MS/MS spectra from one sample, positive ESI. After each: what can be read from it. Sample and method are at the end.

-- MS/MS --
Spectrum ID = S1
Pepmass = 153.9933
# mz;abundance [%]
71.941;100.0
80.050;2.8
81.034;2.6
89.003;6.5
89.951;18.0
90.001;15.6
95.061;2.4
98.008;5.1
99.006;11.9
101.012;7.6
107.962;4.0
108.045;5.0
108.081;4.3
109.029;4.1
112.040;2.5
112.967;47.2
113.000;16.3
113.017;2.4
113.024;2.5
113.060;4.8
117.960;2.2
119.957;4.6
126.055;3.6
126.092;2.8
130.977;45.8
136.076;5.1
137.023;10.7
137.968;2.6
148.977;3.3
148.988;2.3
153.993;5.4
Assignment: Reads as inorganic or metal-containing ion. Confidence 0.80. Elutes at 11.4 min.

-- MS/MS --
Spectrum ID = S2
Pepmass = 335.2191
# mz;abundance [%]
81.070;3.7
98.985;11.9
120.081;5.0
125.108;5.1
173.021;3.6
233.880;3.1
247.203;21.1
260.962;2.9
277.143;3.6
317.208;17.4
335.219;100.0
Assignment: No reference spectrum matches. No formula scored well. Small ions: 125.108 C7H13N2+, 120.081 C8H10N+, 81.070 C6H9+. Elutes at 11.2 min.

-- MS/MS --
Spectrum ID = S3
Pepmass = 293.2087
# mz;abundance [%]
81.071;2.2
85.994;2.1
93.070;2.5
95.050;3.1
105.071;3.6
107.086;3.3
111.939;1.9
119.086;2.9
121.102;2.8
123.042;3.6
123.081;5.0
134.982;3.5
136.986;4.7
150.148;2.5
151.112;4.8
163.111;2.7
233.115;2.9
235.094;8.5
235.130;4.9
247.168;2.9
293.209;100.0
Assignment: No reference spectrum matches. No formula scored well. Mass differences fit C2H6O to 247.168. Small ions: 93.070 C7H9+, 81.071 C6H9+. Elutes at 11.3 min.

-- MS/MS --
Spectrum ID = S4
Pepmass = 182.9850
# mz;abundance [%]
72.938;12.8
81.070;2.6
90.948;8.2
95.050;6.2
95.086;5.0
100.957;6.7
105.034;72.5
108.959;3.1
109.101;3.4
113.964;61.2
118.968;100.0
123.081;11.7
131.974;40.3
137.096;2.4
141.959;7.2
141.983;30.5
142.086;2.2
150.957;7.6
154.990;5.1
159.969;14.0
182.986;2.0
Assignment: Reads as inorganic or metal-containing ion. Confidence 0.80. Elutes at 11.4 min.

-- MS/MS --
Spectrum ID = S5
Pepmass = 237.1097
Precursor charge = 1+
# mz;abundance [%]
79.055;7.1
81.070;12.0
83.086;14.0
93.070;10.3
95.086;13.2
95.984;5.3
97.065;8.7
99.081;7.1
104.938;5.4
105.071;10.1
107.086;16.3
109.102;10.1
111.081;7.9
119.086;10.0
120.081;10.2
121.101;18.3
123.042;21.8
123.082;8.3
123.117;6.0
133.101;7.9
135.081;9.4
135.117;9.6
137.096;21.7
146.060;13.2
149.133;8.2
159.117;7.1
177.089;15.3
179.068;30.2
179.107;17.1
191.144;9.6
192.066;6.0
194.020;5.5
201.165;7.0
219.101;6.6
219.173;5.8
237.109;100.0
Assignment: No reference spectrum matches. No formula scored well. Mass differences fit C2H4O2 to 177.089. Small ions: 137.096 C9H13O+, 135.117 C10H15+, 123.117 C9H15+, 121.101 C9H13+, 120.081 C8H10N+, 111.081 C7H11O+, 109.102 C8H13+, 107.086 C8H11+, 99.081 C6H11O+, 97.065 C6H9O+, 95.086 C7H11+, 93.070 C7H9+, 83.086 C6H11+, 81.070 C6H9+, 79.055 C6H7+. Elutes at 11.4 min.

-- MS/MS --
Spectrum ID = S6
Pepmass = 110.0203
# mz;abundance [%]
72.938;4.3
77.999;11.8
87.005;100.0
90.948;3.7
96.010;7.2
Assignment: Reads as magnesium adduct ion (MgC2H4N3O+). A better scan would help confirm this. Confidence 0.90. Elutes at 11.3 min.

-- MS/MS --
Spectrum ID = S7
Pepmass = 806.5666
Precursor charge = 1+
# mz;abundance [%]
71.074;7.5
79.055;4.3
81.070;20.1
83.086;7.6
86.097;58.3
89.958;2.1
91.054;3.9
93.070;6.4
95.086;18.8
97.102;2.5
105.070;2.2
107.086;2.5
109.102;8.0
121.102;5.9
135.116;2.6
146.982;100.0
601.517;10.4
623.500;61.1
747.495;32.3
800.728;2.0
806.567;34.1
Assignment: C44H82NNaO8P+; most likely C44H82NO8P as [M+Na]+. No structure assigned. Class: Glycerophospholipids. Confidence 0.82. Elutes at 11.2 min.
Fragment ions: 79.055 = C6H7+; 81.070 = C6H9+; 83.086 = C6H11+; 86.097 = C5H12N+; 93.070 = C7H9+; 95.086 = C7H11+; 109.102 = C8H13+; 121.102 = C9H13+; 146.982 = C2H5NaO4P+; 601.517 = C37H70NaO4+; 747.495 = C41H73NaO8P+ (loss of C3H9N); 806.567 = C44H82NNaO8P+ precursor

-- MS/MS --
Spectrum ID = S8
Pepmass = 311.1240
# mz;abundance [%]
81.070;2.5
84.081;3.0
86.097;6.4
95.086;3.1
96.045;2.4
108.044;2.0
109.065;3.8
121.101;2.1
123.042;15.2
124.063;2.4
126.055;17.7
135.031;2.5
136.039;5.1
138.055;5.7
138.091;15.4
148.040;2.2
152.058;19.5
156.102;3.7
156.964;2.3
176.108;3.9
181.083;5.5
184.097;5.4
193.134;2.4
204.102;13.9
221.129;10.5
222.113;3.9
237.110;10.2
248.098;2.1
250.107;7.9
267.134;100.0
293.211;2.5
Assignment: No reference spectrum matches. No formula scored well. Small ions: 126.055 C6H8NO2+, 86.097 C5H12N+. Elutes at 11.2 min.

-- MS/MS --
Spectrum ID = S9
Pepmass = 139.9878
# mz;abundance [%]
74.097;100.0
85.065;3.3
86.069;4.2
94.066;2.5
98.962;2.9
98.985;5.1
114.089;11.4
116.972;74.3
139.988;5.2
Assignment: Reads as inorganic or metal-containing ion. A better scan would help confirm this. Confidence 0.78. Elutes at 11.4 min.

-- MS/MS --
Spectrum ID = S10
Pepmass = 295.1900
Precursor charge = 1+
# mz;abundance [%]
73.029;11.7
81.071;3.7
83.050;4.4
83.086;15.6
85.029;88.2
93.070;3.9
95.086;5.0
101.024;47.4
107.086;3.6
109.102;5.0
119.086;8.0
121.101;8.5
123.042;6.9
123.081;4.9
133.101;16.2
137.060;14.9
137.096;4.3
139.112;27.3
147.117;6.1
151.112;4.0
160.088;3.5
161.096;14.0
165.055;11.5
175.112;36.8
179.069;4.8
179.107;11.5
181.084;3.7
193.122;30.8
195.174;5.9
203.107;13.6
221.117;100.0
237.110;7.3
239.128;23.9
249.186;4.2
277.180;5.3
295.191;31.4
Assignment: C17H27O4+; most likely C17H26O4 as [M+H]+. No structure assigned. Confidence 0.86. Elutes at 11.2 min.
Fragment ions: 73.029 = C3H5O2+; 83.050 = C5H7O+; 83.086 = C6H11+; 85.029 = C4H5O2+; 95.086 = C7H11+; 101.024 = C4H5O3+; 109.102 = C8H13+; 119.086 = C9H11+; 121.101 = C9H13+; 123.081 = C8H11O+; 133.101 = C10H13+; 137.060 = C8H9O2+; 137.096 = C9H13O+; 139.112 = C9H15O+; 147.117 = C11H15+; 151.112 = C10H15O+; 161.096 = C11H13O+; 165.055 = C9H9O3+; 175.112 = C12H15O+; 179.107 = C11H15O2+; 193.122 = C12H17O2+; 195.174 = C13H23O+; 221.117 = C13H17O3+ (loss of C4H10O); 249.186 = C16H25O2+ (loss of CH2O2); 277.180 = C17H25O3+ (loss of H2O); 295.191 = C17H27O4+ precursor

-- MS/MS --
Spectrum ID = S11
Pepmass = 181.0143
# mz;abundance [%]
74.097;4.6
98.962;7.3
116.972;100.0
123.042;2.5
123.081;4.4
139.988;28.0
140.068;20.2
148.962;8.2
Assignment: Reads as inorganic or metal-containing ion. Confidence 0.80. Elutes at 11.4 min.

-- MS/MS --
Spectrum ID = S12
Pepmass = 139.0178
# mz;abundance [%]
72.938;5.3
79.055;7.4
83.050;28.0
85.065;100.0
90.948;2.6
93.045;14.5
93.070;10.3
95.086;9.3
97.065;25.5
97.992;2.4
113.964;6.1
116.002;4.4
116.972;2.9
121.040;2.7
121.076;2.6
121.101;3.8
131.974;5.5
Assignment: Reads as inorganic or metal-containing ion. A better scan would help confirm this. Confidence 0.78. Elutes at 11.3 min.

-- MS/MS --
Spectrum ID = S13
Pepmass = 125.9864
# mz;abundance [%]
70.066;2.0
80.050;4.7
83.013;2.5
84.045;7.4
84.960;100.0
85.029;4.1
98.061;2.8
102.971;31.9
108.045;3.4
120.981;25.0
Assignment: Reads as calcium adduct ion (CaC3H4NO2+). Confidence 0.65. Elutes at 11.4 min.

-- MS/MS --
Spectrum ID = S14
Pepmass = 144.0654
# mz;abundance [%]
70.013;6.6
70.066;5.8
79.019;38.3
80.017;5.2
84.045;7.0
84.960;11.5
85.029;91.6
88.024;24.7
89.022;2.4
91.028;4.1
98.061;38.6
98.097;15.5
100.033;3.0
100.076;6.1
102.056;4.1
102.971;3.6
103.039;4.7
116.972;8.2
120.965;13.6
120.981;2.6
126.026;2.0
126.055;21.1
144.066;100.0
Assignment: The ion is C6H10NO3+. A better scan would help confirm this. Confidence 0.97. Elutes at 11.4 min.
Ranked candidates: Methyl L-pyroglutamate, COC(=O)C1CCC(O)=N1 as [M+H]+, p=9%; Glutamic acid gamma methyl ester, COC(=O)CCC(N)C(=O)O as [M+H-H2O]+, p=5%; something else, p=86%
Fragment ions: 70.066 = C4H8N+ (loss of C2H2O3); 79.019 = C5H3O+ (loss of CH7NO2); 84.045 = C4H6NO+ (loss of C2H4O2); 85.029 = C4H5O2+ (loss of C2H5NO); 98.061 = C5H8NO+ (loss of CH2O2); 100.076 = C5H10NO+ (loss of CO2); 102.056 = C4H8NO2+ (loss of C2H2O); 103.039 = C4H7O3+ (loss of C2H3N); 126.055 = C6H8NO2+ (loss of H2O); 144.066 = C6H10NO3+ precursor

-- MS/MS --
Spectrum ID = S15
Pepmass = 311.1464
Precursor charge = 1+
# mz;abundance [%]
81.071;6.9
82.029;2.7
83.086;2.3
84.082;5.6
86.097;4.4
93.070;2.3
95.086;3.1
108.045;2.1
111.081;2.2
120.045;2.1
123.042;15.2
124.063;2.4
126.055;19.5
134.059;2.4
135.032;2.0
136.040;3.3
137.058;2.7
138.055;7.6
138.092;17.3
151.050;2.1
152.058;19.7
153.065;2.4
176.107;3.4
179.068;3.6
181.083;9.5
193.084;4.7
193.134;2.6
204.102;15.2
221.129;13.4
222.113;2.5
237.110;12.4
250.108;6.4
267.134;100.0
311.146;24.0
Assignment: Tentative composition C14H24NaO6+. A better scan would help confirm this. Some main peaks are unassigned, so the spectrum may be mixed. Elutes at 11.4 min.

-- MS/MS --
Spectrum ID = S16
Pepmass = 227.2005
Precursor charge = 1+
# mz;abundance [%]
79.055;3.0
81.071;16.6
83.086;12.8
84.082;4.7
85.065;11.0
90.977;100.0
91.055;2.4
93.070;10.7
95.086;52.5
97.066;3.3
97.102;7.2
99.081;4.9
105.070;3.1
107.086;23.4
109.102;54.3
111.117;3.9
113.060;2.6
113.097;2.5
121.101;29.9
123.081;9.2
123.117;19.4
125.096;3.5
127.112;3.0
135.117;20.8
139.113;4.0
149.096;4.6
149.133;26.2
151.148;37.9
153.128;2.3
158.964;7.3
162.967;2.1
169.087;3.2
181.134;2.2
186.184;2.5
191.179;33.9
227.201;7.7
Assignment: C14H27O2+; most likely C14H26O2 as [M+H]+. No structure assigned. Confidence 0.97. Elutes at 11.4 min.
Fragment ions: 81.071 = C6H9+; 83.086 = C6H11+; 85.065 = C5H9O+; 93.070 = C7H9+; 95.086 = C7H11+; 97.102 = C7H13+; 99.081 = C6H11O+; 107.086 = C8H11+; 109.102 = C8H13+; 121.101 = C9H13+; 123.081 = C8H11O+; 123.117 = C9H15+; 149.133 = C11H17+ (loss of C3H10O2); 151.148 = C11H19+ (loss of C3H8O2); 191.179 = C14H23+ (loss of 2 H2O); 227.201 = C14H27O2+ precursor

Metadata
Mass spectrometer: Q Exactive
Run type: blank
Data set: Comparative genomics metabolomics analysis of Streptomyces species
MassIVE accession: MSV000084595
